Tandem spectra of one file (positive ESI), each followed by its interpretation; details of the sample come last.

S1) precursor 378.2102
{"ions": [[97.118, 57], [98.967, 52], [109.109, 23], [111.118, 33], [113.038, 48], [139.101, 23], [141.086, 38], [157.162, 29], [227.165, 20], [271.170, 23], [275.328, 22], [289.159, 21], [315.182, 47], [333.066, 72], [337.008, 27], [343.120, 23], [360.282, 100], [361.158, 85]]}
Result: Small ions: 113.038 C9H5+. Observed at 0.3 min.

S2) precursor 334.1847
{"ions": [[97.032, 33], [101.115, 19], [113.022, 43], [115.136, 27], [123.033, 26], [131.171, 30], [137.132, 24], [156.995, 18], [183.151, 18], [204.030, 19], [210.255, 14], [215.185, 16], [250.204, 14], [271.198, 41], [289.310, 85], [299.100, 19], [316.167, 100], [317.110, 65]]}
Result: Small ions: 137.132 C10H17+, 113.022 C5H5O3+. Observed at 0.4 min.

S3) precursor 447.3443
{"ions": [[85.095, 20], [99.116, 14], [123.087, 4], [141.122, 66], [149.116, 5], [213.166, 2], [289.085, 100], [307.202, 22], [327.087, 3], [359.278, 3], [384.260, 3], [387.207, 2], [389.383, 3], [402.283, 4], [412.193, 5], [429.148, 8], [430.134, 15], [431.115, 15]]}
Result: Small ions: 149.116 C7H17O3+, 99.116 C7H15+. Observed at 1.1 min.

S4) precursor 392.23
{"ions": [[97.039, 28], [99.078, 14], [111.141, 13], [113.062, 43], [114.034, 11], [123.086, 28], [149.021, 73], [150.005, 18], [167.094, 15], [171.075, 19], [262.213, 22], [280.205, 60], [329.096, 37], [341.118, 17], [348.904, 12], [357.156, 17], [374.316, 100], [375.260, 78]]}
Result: Small ions: 171.075 C7H11N2O3+, 97.039 C4H5N2O+. Observed at 1.3 min.

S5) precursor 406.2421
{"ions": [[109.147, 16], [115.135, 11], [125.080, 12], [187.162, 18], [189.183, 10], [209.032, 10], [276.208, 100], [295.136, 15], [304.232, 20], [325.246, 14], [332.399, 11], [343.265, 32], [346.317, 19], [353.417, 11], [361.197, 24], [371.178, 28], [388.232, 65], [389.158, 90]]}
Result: Not annotated. Observed at 1.5 min.

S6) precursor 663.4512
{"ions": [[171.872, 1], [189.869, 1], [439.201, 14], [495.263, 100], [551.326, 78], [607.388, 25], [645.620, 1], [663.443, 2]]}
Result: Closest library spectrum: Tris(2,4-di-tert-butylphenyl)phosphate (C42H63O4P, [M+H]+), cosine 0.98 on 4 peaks; too weak to name it. Observed at 2.3 min.

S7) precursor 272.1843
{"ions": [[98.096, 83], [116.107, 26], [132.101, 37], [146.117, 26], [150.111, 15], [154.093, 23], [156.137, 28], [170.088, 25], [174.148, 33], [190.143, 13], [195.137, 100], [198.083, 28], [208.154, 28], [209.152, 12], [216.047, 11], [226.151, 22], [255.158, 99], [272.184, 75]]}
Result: Small ions: 146.117 C7H16NO2+, 132.101 C6H14NO2+, 116.107 C6H14NO+, 98.096 C6H12N+. Observed at 2.8 min.

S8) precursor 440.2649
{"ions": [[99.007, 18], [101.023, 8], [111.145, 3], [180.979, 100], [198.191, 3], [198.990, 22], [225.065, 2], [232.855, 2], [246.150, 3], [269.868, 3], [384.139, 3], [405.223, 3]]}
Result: Small ions: 101.023 C4H5O3+, 99.007 C4H3O3+. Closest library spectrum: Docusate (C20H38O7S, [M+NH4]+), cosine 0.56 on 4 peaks; too weak to name it. Observed at 2.8 min.

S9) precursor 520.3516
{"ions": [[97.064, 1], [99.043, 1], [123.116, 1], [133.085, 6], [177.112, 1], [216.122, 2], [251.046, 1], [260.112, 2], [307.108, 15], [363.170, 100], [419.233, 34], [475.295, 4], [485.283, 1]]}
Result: Small ions: 133.085 C6H13O3+. Observed at 2.9 min.

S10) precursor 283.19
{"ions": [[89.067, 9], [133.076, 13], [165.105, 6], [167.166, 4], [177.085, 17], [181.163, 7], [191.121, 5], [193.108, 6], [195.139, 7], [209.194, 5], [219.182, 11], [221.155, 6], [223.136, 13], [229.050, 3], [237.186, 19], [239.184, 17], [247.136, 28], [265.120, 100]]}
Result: Small ions: 133.076 C8H9N2+. Observed at 3.0 min.

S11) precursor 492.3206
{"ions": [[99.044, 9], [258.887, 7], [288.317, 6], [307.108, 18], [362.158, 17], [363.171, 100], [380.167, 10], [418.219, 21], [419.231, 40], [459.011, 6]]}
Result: Small ions: 99.044 C5H7O2+. Observed at 3.0 min.

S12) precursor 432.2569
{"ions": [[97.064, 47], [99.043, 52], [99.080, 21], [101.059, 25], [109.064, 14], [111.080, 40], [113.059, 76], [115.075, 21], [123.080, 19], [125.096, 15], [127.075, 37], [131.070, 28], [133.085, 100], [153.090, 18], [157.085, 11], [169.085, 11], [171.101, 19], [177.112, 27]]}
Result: Small ions: 171.101 C9H15O3+, 157.085 C8H13O3+, 133.085 C6H13O3+, 131.070 C6H11O3+, 127.075 C7H11O2+, 125.096 C8H13O+, 123.080 C8H11O+, 115.075 C6H11O2+, 113.059 C6H9O2+, 111.080 C7H11O+, 109.064 C7H9O+. Often a marker: 133.085 (polyethylene glycol unit); isomers are possible. Observed at 3.1 min.

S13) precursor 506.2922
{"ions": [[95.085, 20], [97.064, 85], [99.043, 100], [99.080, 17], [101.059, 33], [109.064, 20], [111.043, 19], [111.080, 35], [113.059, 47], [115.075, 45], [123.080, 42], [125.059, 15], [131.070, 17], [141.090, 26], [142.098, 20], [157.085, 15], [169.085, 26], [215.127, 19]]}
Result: Small ions: 157.085 C8H13O3+, 141.090 C8H13O2+, 131.070 C6H11O3+, 123.080 C8H11O+, 95.085 C7H11+. Observed at 3.1 min.

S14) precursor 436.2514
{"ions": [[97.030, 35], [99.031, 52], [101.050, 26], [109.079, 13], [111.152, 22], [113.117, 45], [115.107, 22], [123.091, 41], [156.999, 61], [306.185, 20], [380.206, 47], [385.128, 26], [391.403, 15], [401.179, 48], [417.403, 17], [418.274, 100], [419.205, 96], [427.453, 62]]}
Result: Small ions: 123.091 C7H11N2+. Observed at 3.1 min.

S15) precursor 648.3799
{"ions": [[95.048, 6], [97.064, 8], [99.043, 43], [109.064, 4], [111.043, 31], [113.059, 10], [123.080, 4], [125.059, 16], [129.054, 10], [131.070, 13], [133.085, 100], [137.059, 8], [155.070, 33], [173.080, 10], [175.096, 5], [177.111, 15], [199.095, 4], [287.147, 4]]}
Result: Small ions: 155.070 C8H11O3+, 133.085 C6H13O3+, 131.070 C6H11O3+, 129.054 C6H9O3+, 125.059 C7H9O2+, 111.043 C6H7O2+. Often a marker: 133.085 (polyethylene glycol unit); isomers are possible. Observed at 3.2 min.

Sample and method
Sample origin: Homo sapiens
Mass spectrometer: LTQ Orbitrap Velos
Study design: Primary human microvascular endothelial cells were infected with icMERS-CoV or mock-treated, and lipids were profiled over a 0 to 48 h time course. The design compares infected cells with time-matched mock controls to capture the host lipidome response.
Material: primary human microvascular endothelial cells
Time: 12 h
Method: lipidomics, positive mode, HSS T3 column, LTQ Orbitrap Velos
Extract: MPLEx chloroform phase (lipids)
Treatment: icMERS-CoV infection
Dataset: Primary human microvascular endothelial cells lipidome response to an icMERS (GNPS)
